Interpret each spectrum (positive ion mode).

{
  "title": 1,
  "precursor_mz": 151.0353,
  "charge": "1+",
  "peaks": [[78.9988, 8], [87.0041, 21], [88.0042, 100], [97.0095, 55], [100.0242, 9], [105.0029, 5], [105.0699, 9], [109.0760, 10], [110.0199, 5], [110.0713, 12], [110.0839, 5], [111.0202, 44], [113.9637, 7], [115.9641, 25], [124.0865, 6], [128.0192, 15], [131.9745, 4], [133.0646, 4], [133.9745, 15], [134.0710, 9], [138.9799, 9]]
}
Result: Formula: undetermined. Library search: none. RT = 427 s

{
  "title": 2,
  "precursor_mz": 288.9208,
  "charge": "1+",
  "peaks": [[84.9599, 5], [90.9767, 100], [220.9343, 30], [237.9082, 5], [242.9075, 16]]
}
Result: Reads as inorganic or metal-containing ion. RT = 428 s

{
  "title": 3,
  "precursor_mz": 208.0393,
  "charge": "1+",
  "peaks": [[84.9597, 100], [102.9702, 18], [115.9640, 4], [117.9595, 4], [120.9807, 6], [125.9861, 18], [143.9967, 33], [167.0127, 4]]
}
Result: Likely calcium adduct ion: CaC7H10N3O2+. RT = 428 s

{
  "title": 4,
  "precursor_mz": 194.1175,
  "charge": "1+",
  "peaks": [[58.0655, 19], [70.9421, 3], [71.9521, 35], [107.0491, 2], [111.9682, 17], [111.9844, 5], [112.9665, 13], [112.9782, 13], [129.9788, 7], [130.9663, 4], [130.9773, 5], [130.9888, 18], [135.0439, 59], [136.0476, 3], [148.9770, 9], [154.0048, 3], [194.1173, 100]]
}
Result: Ion C11H16NO2+, likely [M]+ of C11H16NO2; structure open. RT = 429 s

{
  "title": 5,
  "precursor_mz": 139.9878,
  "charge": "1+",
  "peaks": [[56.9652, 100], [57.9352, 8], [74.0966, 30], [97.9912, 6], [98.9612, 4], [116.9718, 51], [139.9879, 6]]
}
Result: Reads as inorganic or metal-containing ion. RT = 429 s

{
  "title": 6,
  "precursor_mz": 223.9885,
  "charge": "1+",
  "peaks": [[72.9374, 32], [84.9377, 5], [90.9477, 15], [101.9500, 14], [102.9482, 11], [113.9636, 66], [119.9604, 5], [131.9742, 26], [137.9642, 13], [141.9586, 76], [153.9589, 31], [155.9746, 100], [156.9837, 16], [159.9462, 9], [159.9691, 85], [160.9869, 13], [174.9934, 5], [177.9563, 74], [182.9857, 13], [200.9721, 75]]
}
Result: Reads as inorganic or metal-containing ion. RT = 429 s

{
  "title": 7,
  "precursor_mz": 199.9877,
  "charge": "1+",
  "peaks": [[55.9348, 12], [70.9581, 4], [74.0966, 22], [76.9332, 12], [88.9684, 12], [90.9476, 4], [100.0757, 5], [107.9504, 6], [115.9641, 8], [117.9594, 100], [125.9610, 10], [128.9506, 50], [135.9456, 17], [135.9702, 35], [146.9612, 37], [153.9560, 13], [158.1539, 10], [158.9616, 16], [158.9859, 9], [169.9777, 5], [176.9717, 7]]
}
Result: Reads as inorganic or metal-containing ion. RT = 430 s

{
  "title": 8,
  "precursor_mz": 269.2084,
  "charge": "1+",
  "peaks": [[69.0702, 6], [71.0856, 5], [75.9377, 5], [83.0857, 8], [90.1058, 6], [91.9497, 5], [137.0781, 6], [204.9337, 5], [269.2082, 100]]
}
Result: Tentative composition C14H30NaO3+. RT = 431 s

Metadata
MS platform: Q Exactive
Preparation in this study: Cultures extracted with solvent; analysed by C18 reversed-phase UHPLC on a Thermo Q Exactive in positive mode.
Sample metadata: method: C18 RP-UHPLC positive, Q Exactive; run type: standard
Study: cheese cultures - Jan 2018
